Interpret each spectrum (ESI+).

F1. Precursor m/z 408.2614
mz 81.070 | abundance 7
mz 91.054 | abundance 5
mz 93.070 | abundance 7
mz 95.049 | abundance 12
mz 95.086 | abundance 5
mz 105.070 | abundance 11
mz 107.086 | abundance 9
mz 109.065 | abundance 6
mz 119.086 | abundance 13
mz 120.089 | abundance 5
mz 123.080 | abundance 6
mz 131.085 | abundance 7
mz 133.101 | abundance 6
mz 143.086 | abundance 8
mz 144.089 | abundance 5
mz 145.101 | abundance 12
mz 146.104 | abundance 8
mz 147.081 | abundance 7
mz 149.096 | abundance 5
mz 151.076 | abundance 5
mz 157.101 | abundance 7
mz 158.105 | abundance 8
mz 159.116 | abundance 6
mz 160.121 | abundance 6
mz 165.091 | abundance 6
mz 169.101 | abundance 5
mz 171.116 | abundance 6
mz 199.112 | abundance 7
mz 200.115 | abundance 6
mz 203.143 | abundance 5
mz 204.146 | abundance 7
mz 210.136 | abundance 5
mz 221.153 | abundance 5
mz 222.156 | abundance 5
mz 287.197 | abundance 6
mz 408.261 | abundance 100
Tentative composition C27H35O3+. What was isolated is the M+1 isotope of that ion. RT = 8.2 min

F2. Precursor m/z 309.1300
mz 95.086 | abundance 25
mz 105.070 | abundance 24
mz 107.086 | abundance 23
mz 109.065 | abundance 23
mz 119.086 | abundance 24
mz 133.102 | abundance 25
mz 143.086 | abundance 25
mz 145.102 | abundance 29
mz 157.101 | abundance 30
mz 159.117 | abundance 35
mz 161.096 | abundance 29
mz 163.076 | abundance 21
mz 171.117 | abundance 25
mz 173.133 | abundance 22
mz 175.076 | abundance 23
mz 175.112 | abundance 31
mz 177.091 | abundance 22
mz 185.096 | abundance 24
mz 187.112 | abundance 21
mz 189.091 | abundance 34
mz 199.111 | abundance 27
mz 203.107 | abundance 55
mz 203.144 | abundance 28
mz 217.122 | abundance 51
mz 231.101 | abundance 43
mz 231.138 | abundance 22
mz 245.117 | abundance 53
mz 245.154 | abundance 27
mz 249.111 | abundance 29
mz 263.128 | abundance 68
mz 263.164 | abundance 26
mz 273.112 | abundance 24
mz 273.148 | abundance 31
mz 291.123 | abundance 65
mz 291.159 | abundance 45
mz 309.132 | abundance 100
By mass alone: 171.117 C13H15+, 159.117 C12H15+, 143.086 C11H11+, 133.102 C10H13+, 119.086 C9H11+, 109.065 C7H9O+, 107.086 C8H11+, 105.070 C8H9+, 95.086 C7H11+. No confident formula. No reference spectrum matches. RT = 6.0 min

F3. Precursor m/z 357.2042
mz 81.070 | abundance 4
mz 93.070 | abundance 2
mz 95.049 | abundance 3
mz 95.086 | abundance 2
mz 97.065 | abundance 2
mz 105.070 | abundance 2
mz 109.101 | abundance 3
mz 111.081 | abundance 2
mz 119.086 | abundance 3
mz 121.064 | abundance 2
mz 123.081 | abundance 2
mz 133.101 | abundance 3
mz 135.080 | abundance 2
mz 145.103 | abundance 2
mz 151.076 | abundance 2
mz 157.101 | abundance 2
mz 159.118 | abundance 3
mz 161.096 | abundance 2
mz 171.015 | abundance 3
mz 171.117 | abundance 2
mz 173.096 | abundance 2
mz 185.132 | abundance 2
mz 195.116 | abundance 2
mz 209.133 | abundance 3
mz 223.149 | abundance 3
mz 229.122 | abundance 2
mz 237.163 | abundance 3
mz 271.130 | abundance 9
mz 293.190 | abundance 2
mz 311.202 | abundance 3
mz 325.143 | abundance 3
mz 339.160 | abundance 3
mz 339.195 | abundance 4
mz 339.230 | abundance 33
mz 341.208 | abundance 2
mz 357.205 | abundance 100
Tentative composition C20H30NaO4+. RT = 10.0 min

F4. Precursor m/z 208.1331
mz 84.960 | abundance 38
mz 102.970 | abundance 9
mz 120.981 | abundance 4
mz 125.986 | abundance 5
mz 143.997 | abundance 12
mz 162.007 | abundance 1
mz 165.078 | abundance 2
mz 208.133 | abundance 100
Tentative composition C12H18NO2+. RT = 8.1 min

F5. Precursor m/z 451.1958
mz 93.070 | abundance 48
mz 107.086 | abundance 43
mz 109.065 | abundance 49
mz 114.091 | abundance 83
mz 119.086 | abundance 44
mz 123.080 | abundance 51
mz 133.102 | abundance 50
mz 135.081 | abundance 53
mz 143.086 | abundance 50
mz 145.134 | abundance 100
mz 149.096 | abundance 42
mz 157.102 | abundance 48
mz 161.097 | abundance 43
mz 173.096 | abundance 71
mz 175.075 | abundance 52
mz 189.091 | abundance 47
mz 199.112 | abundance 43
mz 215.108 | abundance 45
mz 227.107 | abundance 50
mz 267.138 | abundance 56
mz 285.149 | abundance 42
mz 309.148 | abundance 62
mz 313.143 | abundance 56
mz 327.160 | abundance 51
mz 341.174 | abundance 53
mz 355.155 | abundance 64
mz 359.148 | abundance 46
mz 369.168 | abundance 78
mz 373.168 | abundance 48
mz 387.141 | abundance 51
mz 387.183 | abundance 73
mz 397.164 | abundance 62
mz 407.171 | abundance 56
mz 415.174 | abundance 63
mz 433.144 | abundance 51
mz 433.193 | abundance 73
Ion C23H31O9+, likely [M+H]+ of C23H30O9; structure open. A better scan would help confirm this. RT = 6.1 min.
Peak formulas, by exact mass: 415.174 C23H27O7+ (2 H2O lost) | 407.171 C21H27O8+ (C2H4O lost) | 397.164 C23H25O6+ (3 H2O lost) | 359.148 C20H23O6+ (C3H8O3 lost) | 355.155 C21H23O5+ (C2H8O4 lost) | 341.174 C21H25O4+ (C2H6O5 lost) | 327.160 C20H23O4+ (C3H8O5 lost) | 313.143 C19H21O4+ (C4H10O5 lost) | 309.148 C20H21O3+ (C3H10O6 lost) | 285.149 C18H21O3+ (C5H10O6 lost) | 267.138 C18H19O2+ (C5H12O7 lost) | 227.107 C15H15O2+ | 199.112 C14H15O+ | 189.091 C12H13O2+ | 175.075 C11H11O2+ | 173.096 C12H13O+ | 161.097 C11H13O+ | 149.096 C10H13O+ | 143.086 C11H11+ | 135.081 C9H11O+ | 133.102 C10H13+ | 123.080 C8H11O+ | 119.086 C9H11+ | 109.065 C7H9O+ | 107.086 C8H11+ | 93.070 C7H9+

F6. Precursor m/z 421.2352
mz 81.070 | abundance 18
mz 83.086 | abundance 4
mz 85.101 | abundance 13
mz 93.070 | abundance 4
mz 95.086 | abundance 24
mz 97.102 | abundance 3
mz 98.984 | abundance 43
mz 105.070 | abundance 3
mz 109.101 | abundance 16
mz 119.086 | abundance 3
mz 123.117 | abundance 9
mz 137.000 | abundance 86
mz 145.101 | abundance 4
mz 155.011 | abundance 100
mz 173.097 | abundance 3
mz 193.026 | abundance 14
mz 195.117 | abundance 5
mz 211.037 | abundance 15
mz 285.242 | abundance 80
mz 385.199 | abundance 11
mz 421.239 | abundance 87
By mass alone: 123.117 C9H15+, 109.101 C8H13+, 95.086 C7H11+, 85.101 C6H13+, 81.070 C6H9+. Candidate ion formulas, none certain: C20H38O7P+, score 0.40. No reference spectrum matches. RT = 9.9 min

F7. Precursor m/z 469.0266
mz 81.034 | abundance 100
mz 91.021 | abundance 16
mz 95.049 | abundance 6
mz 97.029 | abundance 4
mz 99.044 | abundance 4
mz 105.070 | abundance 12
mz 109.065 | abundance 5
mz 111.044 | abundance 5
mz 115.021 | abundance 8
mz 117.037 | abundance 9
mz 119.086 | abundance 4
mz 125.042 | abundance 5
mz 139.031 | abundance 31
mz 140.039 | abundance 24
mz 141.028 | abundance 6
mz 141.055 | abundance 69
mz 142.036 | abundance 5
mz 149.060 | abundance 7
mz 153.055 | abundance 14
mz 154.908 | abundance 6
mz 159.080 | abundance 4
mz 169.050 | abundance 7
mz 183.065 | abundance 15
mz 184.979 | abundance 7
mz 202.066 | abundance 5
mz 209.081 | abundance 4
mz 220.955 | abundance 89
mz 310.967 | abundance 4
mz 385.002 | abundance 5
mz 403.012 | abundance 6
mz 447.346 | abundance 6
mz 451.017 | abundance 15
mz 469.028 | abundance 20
Losses from the precursor: H2O to 451.017. By mass alone: 169.050 C8H9O4+, 153.055 C8H9O3+, 141.055 C7H9O3+, 111.044 C6H7O2+, 109.065 C7H9O+, 105.070 C8H9+, 95.049 C6H7O+, 81.034 C5H5O+. No confident formula. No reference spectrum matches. RT = 6.4 min

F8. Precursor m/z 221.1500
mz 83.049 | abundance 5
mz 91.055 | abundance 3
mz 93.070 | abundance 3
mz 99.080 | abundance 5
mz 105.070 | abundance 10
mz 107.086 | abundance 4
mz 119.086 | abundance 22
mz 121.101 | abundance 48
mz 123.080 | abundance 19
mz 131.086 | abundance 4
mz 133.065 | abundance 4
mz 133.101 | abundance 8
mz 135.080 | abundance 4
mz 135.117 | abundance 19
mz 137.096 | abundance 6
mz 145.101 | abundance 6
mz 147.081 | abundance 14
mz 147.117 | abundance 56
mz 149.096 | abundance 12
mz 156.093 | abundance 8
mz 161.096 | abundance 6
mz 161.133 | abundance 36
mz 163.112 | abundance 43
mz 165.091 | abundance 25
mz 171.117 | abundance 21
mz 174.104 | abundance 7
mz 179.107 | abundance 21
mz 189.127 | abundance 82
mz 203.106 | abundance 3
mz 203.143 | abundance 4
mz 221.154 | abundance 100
By mass alone: 99.080 C6H11O+, 83.049 C5H7O+. No confident formula. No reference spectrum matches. RT = 8.9 min

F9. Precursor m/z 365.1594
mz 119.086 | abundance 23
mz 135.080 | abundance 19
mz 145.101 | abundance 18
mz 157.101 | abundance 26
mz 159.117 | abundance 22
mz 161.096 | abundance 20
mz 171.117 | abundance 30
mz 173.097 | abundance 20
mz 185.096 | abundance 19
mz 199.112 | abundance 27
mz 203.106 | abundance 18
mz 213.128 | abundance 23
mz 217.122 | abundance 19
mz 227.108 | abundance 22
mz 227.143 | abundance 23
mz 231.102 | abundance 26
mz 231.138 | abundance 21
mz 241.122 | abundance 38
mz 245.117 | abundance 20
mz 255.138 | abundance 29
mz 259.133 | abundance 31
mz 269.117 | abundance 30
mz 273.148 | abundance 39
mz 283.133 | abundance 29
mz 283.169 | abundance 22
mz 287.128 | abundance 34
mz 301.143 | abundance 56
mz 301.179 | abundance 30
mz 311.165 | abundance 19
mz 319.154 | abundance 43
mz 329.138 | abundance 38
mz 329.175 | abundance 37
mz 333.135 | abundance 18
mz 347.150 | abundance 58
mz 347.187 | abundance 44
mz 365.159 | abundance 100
Ion C19H25O7+, likely [M+H]+ of C19H24O7; structure open. RT = 6.2 min.
Peak formulas, by exact mass: 365.159 C19H25O7+ (precursor) | 347.150 C19H23O6+ (H2O lost) | 329.138 C19H21O5+ (2 H2O lost) | 319.154 C18H23O5+ (CH2O2 lost) | 301.143 C18H21O4+ (CH2O2 + H2O lost) | 287.128 C17H19O4+ (C2H6O3 lost) | 283.133 C18H19O3+ (CH6O4 lost) | 273.148 C17H21O3+ (C2H4O4 lost) | 269.117 C17H17O3+ (C2H8O4 lost) | 259.133 C16H19O3+ (C3H6O4 lost) | 255.138 C17H19O2+ (C2H6O5 lost) | 245.117 C15H17O3+ (C4H8O4 lost) | 241.122 C16H17O2+ (C3H8O5 lost) | 231.138 C15H19O2+ (C4H6O5 lost) | 231.102 C14H15O3+ (C5H10O4 lost) | 227.143 C16H19O+ (C3H6O6 lost) | 227.108 C15H15O2+ (C4H10O5 lost) | 217.122 C14H17O2+ (C5H8O5 lost) | 213.128 C15H17O+ (C4H8O6 lost) | 203.106 C13H15O2+ (C6H10O5 lost) | 199.112 C14H15O+ (C5H10O6 lost) | 185.096 C13H13O+ (C6H12O6 lost) | 173.097 C12H13O+ (C7H12O6 lost) | 171.117 C13H15+ (C6H10O7 lost) | 161.096 C11H13O+ | 159.117 C12H15+ | 135.080 C9H11O+ | 119.086 C9H11+

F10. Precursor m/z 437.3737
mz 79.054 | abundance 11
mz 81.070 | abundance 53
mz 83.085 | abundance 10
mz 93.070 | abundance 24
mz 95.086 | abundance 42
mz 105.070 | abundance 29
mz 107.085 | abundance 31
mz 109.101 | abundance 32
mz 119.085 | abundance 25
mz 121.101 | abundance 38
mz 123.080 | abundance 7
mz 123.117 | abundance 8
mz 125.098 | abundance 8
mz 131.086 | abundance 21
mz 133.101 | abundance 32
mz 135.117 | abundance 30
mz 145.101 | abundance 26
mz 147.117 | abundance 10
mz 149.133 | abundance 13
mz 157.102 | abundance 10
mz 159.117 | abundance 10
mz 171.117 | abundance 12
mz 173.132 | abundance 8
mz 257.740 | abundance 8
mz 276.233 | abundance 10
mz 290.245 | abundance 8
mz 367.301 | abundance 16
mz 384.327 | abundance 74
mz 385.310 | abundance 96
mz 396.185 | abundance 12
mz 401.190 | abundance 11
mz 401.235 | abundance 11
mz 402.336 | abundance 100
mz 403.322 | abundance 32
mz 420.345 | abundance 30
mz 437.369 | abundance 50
The ion is C26H49N2O3+. A better scan would help confirm this. RT = 10.2 min.
Peak formulas, by exact mass: 402.336 C26H44NO2+ (H2O + NH3 lost) | 384.327 C26H42NO+ (2 H2O + NH3 lost) | 276.233 C18H30NO+ (C8H19NO2 lost) | 173.132 C13H17+ | 171.117 C13H15+ | 159.117 C12H15+ | 149.133 C11H17+ | 147.117 C11H15+ | 135.117 C10H15+ | 133.101 C10H13+ | 131.086 C10H11+ | 123.117 C9H15+ | 123.080 C8H11O+ | 121.101 C9H13+ | 119.085 C9H11+ | 109.101 C8H13+ | 107.085 C8H11+ | 105.070 C8H9+ | 95.086 C7H11+ | 93.070 C7H9+ | 83.085 C6H11+ | 81.070 C6H9+ | 79.054 C6H7+

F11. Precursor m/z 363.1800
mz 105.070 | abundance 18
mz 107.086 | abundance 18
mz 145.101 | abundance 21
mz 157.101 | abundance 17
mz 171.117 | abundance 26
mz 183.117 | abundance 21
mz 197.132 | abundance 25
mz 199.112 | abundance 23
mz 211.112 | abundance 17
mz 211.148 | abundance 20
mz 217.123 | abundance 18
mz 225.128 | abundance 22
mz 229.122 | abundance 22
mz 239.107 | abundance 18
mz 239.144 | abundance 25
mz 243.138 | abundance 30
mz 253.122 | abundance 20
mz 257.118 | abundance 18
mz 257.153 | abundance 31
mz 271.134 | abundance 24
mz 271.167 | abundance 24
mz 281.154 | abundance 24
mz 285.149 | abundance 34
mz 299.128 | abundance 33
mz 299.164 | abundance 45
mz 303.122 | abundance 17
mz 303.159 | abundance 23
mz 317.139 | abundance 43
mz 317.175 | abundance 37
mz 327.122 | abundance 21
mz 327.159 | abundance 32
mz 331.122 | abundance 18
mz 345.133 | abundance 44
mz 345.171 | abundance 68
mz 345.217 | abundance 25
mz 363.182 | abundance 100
Ion C20H27O6+, likely [M+H]+ of C20H26O6; structure open. RT = 6.1 min.
Peak formulas, by exact mass: 363.182 C20H27O6+ (precursor) | 345.171 C20H25O5+ (H2O lost) | 327.159 C20H23O4+ (2 H2O lost) | 317.175 C19H25O4+ (CH2O2 lost) | 317.139 C18H21O5+ (C2H6O lost) | 303.159 C18H23O4+ (C2H4O2 lost) | 303.122 C17H19O5+ (C3H8O lost) | 299.164 C19H23O3+ (CH2O2 + H2O lost) | 299.128 C18H19O4+ (C2H8O2 lost) | 285.149 C18H21O3+ (C2H6O3 lost) | 281.154 C19H21O2+ (CH6O4 lost) | 271.134 C17H19O3+ (C3H8O3 lost) | 257.153 C17H21O2+ (C3H6O4 lost) | 257.118 C16H17O3+ (C4H10O3 lost) | 253.122 C17H17O2+ (C3H10O4 lost) | 243.138 C16H19O2+ (C4H8O4 lost) | 239.144 C17H19O+ (C3H8O5 lost) | 229.122 C15H17O2+ (C5H10O4 lost) | 225.128 C16H17O+ (C4H10O5 lost) | 217.123 C14H17O2+ (C6H10O4 lost) | 211.148 C16H19+ (C4H8O6 lost) | 211.112 C15H15O+ (C5H12O5 lost) | 199.112 C14H15O+ (C6H12O5 lost) | 197.132 C15H17+ (C5H10O6 lost) | 183.117 C14H15+ (C6H12O6 lost) | 171.117 C13H15+ (C7H12O6 lost) | 107.086 C8H11+ | 105.070 C8H9+

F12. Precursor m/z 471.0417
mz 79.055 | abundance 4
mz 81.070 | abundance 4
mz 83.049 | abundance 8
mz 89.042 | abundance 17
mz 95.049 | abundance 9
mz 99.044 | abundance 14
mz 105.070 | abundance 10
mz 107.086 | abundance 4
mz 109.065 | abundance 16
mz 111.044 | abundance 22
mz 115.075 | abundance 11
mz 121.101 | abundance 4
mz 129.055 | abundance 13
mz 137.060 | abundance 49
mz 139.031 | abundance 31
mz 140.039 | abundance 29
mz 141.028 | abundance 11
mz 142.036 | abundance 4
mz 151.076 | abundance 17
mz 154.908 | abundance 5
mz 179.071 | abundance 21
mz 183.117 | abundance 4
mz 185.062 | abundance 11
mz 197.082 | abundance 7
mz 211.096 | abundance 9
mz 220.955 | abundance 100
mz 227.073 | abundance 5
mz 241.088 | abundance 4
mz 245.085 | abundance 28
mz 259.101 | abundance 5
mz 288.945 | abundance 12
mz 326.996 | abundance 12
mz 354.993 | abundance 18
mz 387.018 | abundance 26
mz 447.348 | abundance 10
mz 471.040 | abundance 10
By mass alone: 151.076 C9H11O2+, 129.055 C6H9O3+, 115.075 C6H11O2+, 111.044 C6H7O2+, 109.065 C7H9O+, 105.070 C8H9+, 99.044 C5H7O2+, 95.049 C6H7O+, 83.049 C5H7O+. No confident formula. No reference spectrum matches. RT = 7.0 min

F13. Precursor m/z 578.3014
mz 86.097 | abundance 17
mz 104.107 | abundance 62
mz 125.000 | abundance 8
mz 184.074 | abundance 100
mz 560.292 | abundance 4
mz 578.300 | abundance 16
By mass alone: 104.107 C5H14NO+, 86.097 C5H12N+. No confident formula. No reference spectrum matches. RT = 9.8 min

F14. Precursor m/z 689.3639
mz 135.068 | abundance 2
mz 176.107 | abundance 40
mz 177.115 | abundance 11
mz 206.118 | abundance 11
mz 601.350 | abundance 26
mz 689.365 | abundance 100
Candidate ion formulas, none certain: C36H53N2O11+, score 0.18. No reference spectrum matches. RT = 6.4 min

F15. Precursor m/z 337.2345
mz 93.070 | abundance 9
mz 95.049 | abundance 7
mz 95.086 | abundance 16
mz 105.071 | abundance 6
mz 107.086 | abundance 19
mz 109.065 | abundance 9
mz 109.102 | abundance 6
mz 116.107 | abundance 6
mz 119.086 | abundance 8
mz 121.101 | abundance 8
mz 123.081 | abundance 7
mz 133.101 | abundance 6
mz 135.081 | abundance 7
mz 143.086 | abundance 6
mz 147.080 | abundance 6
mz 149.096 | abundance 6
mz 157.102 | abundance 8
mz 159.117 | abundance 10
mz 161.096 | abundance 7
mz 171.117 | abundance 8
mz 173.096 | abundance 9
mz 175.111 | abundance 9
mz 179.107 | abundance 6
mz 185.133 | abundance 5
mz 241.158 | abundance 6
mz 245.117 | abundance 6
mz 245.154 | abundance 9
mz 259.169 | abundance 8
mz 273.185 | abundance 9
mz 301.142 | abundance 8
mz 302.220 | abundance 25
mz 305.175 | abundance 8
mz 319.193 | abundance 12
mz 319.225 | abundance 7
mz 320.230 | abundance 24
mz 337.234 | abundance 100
Ion C18H34NaO4+, likely [M+Na]+ of C18H34O4; structure open. A better scan would help confirm this. RT = 9.7 min.
Peak formulas, by exact mass: 337.234 C18H34NaO4+ (precursor) | 319.225 C18H32NaO3+ (H2O lost) | 185.133 C14H17+ (C4H17NaO4 lost) | 179.107 C11H15O2+ (C7H19NaO2 lost) | 175.111 C12H15O+ (C6H19NaO3 lost) | 171.117 C13H15+ (C5H19NaO4 lost) | 161.096 C11H13O+ (C7H21NaO3 lost) | 159.117 C12H15+ (C6H19NaO4 lost) | 149.096 C10H13O+ (C8H21NaO3 lost) | 147.080 C10H11O+ (C8H23NaO3 lost) | 143.086 C11H11+ (C7H23NaO4 lost) | 135.081 C9H11O+ | 133.101 C10H13+ | 123.081 C8H11O+ | 121.101 C9H13+ | 119.086 C9H11+ | 109.102 C8H13+ | 109.065 C7H9O+ | 107.086 C8H11+ | 105.071 C8H9+ | 95.086 C7H11+ | 95.049 C6H7O+ | 93.070 C7H9+

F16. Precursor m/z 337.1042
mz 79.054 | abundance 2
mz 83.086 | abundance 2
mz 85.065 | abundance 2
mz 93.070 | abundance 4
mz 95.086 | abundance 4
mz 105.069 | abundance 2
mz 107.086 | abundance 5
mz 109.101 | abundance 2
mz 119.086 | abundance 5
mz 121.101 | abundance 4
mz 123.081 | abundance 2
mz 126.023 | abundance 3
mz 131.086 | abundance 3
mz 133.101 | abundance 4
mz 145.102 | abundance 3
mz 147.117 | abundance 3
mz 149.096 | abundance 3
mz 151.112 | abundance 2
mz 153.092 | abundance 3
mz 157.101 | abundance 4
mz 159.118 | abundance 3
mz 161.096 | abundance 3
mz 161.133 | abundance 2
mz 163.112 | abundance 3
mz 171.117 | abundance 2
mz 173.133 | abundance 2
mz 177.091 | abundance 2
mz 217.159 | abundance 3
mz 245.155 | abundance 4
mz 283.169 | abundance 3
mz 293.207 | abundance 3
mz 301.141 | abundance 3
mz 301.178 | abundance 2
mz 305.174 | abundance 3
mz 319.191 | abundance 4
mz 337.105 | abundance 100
Tentative composition C18H18NaO5+. RT = 9.9 min.
Peak formulas, by exact mass: 337.105 C18H18NaO5+ (precursor) | 177.091 C11H13O2+ (C7H5NaO3 lost) | 171.117 C13H15+ (C5H3NaO5 lost) | 163.112 C11H15O+ (C7H3NaO4 lost) | 161.096 C11H13O+ (C7H5NaO4 lost) | 159.118 C12H15+ (C6H3NaO5 lost) | 153.092 C9H13O2+ (C9H5NaO3 lost) | 151.112 C10H15O+ (C8H3NaO4 lost) | 149.096 C10H13O+ (C8H5NaO4 lost) | 147.117 C11H15+ (C7H3NaO5 lost) | 133.101 C10H13+ | 131.086 C10H11+ | 123.081 C8H11O+ | 121.101 C9H13+ | 119.086 C9H11+ | 109.101 C8H13+ | 107.086 C8H11+ | 105.069 C8H9+ | 95.086 C7H11+ | 93.070 C7H9+ | 85.065 C5H9O+ | 83.086 C6H11+ | 79.054 C6H7+

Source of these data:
Source given for the study: environmental samples
Mass spectrometer: Q Exactive
Study design: Non-targeted LC-MS/MS of solid-phase extracted (PPL) dissolved organic matter from marine community metabolomes of the California Current Ecosystem. The runs are field samples along a cruise, with blanks and QC runs; no experimental contrast is designed.
Run details: extract: PPL solid-phase extraction, methanol elution; method: C18 reverse phase, positive ESI, Q Exactive; latitude and longitude as deposited: 34.85 N, 121.54 W; material: seawater dissolved organic matter
Data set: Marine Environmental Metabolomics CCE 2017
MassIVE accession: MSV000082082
